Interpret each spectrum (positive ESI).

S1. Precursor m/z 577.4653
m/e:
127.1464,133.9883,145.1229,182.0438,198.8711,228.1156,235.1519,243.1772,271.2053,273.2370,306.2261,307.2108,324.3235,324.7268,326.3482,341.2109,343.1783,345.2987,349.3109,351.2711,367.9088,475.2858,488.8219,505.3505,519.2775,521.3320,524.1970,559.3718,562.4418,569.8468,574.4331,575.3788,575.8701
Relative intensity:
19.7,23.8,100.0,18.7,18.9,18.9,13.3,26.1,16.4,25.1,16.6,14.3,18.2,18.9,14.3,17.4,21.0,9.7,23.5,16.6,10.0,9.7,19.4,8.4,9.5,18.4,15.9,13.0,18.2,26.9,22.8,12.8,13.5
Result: Ion formula probably C32H65O8+. This ion alone may not settle the call. Some main peaks are unassigned, so the spectrum may be mixed. Retention 7.5 min.

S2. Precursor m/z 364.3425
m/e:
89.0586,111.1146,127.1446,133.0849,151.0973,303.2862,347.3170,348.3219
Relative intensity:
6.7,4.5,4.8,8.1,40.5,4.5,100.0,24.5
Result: Ion formula probably C20H46NO4+. This ion alone may not settle the call. Retention 7.4 min.
Annotated peaks: 347.3170 C20H43O4+ loss of NH3 | 303.2862 C18H39O3+ loss of C2H7NO | 151.0973 C6H15O4+

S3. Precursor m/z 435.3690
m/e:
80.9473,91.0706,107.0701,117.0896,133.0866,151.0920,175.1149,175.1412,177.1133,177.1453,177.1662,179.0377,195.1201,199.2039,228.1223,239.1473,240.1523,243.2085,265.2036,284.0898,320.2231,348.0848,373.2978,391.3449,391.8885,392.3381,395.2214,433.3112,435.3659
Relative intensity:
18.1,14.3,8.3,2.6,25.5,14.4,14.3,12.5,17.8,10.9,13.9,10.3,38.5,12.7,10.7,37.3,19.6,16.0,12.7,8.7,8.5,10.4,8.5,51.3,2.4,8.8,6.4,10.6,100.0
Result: Ion formula probably C24H51O6+. This scan alone may not settle the call. Retention 7.4 min.

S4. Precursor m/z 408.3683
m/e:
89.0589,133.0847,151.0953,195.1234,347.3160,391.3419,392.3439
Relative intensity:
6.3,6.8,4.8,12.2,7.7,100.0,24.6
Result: [M+NH4]+ of C22H46O5; a weak lead is 2-[2-[2-(2-tetradecoxyethoxy)ethoxy]ethoxy]ethanol, CCCCCCCCCCCCCCOCCOCCOCCOCCO or something close to it. Likely class: Organooxygen compounds. Retention 7.4 min.
Annotated peaks: 391.3419 C22H47O5+ loss of NH3 | 347.3160 C20H43O4+ loss of C2H7NO | 195.1234 C8H19O5+ | 151.0953 C6H15O4+
Candidates for C22H46O5 [M+NH4]+, with the chance of each: 2-[2-[2-(2-tetradecoxyethoxy)ethoxy]ethoxy]ethanol, CCCCCCCCCCCCCCOCCOCCOCCOCCO, p=0.62 | other, p=0.38

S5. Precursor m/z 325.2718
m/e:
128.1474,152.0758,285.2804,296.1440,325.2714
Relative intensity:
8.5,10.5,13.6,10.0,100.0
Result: Composition C18H38NaO3+; not identified further. This ion alone may not settle the call. Retention 7.5 min.

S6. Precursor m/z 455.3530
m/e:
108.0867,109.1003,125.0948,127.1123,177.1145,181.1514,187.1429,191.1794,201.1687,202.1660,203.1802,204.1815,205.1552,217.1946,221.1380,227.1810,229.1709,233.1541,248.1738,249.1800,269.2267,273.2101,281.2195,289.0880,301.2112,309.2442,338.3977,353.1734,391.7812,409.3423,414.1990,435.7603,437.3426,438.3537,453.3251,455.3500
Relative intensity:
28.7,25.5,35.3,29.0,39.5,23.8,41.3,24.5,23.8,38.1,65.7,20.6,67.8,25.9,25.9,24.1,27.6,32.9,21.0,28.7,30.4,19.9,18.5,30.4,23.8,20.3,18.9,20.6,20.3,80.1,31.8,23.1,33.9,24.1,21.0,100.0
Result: Composition C30H47O3+; not identified further. Some main peaks are unassigned, so the spectrum may be mixed. Retention 7.5 min.

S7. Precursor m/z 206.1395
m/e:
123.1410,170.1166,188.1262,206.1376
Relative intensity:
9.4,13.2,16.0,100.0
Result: [M+H]+ of C9H19NO4; a weak lead is Dexpanthenol, CC(C)(CO)C(O)C(=O)NCCCO or something close to it. Retention 7.5 min.
Annotated peaks: 206.1376 precursor | 188.1262 C9H18NO3+ loss of H2O | 170.1166 C9H16NO2+ loss of 2 H2O
Candidates for C9H19NO4 [M+H]+, with the chance of each: Dexpanthenol, CC(C)(CO)C(O)C(=O)NCCCO, p=0.43 | 2-(hydroxymethyl)-6-propylpiperidine-3,4,5-triol, CCCC1NC(CO)C(O)C(O)C1O, p=0.10 | other, p=0.47

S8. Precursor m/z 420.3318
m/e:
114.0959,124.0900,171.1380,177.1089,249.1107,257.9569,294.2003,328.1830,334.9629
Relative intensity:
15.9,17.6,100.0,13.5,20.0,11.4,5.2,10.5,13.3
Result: [M+NH4]+ of C22H42O6, probably Triethylene glycol bis(2-ethylhexanoate), CCCCC(CC)C(=O)OCCOCCOCCOC(=O)C(CC)CCCC. This scan alone may not settle the call. Retention 7.5 min.
Annotated peaks: 171.1380 C10H19O2+
Candidates for C22H42O6 [M+NH4]+, with the chance of each: Triethylene glycol bis(2-ethylhexanoate), CCCCC(CC)C(=O)OCCOCCOCCOC(=O)C(CC)CCCC, p=0.71 | other, p=0.29

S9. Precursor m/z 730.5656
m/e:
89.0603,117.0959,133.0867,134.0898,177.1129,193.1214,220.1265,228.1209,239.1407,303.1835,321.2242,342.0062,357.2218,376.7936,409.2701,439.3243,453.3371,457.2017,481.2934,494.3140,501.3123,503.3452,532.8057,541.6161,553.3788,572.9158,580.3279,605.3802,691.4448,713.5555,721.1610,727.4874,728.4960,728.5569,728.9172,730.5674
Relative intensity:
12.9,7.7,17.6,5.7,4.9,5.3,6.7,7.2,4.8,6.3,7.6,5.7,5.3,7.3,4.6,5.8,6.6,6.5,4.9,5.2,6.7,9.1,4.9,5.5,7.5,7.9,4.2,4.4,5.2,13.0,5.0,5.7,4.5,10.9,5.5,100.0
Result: Ion formula probably C37H80NO12+. Retention 7.6 min.

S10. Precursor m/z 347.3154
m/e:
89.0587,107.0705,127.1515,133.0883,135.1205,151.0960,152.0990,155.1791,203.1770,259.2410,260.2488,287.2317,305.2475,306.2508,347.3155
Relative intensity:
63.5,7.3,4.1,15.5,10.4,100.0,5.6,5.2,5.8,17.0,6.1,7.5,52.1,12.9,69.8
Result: C20H43O4+; most likely C20H42O4 as [M+H]+. No structure assigned. Retention 7.4 min.
Annotated peaks: 347.3155 precursor | 259.2410 C19H31+ loss of CH12O4 | 155.1791 C11H23+ loss of C9H20O4 | 151.0960 C6H15O4+ loss of C14H28 | 107.0705 C4H11O3+
Candidates for C20H42O4 [M+H]+, with the chance of each: 2-[2-(2-tetradecoxyethoxy)ethoxy]ethanol, CCCCCCCCCCCCCCOCCOCCOCCO, p=0.44 | 2-[2-(2-tetradecan-7-yloxyethoxy)ethoxy]ethanol, CCCCCCCC(CCCCCC)OCCOCCOCCO, p=0.03 | 2-[2-(2-tetradecan-5-yloxyethoxy)ethoxy]ethanol, CCCCCCCCCC(CCCC)OCCOCCOCCO, p=0.03 | other, p=0.50

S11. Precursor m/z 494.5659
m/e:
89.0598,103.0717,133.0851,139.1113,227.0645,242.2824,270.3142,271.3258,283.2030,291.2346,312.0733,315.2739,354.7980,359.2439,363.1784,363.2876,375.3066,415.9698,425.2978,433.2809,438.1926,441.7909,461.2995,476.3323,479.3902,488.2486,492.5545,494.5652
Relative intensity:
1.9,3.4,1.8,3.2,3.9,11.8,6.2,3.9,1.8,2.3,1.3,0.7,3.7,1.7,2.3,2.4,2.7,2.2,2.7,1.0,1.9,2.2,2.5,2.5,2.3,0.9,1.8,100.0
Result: Ion formula probably C34H72N+. Retention 7.5 min.

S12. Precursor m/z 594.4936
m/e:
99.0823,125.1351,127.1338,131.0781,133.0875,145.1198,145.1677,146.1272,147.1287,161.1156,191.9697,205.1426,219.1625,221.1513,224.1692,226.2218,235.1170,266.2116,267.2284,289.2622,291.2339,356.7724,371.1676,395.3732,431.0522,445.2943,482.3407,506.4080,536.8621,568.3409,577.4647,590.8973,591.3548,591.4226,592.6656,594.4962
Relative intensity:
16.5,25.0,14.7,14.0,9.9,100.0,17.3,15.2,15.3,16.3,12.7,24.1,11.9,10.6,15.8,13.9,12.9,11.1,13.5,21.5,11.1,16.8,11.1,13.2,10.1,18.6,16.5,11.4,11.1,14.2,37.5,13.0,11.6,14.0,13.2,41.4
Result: Composition C32H68NO8+; not identified further. This scan alone may not settle the call. Some main peaks are unassigned, so the spectrum may be mixed. Retention 7.5 min.

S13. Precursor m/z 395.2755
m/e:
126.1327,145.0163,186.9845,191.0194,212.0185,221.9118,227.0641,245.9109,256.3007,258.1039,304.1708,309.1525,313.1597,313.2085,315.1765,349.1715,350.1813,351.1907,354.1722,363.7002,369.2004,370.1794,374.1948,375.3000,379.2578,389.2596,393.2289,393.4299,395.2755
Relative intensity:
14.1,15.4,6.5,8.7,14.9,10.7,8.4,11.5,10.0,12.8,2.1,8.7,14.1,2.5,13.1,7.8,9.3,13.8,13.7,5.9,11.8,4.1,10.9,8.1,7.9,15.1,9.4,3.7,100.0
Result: Composition C21H40NaO5+; not identified further. This ion alone may not settle the call. Some main peaks are unassigned, so the spectrum may be mixed. Retention 7.6 min.

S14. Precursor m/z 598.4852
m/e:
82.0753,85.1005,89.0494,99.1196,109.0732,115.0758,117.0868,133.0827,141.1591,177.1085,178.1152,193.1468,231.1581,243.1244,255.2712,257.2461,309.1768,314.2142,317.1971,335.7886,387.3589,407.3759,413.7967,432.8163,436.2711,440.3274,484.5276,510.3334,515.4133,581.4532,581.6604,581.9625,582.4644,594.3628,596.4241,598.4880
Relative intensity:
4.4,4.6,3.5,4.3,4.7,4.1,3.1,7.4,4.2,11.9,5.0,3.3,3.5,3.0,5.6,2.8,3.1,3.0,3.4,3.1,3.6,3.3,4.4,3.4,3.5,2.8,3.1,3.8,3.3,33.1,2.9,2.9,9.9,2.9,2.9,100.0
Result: Ion formula probably C31H68NO9+. This scan alone may not settle the call. Retention 7.6 min.

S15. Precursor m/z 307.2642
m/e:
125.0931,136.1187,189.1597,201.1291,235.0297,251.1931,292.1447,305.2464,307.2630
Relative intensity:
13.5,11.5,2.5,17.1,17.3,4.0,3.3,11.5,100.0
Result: Composition C20H35O2+; not identified further. This scan alone may not settle the call. Retention 7.6 min.

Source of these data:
Organism or sample type: Homo sapiens
Acquired on: maXis
Preparation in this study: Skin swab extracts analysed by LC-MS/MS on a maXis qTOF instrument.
Material: skin swab extract
Study: skin swabs
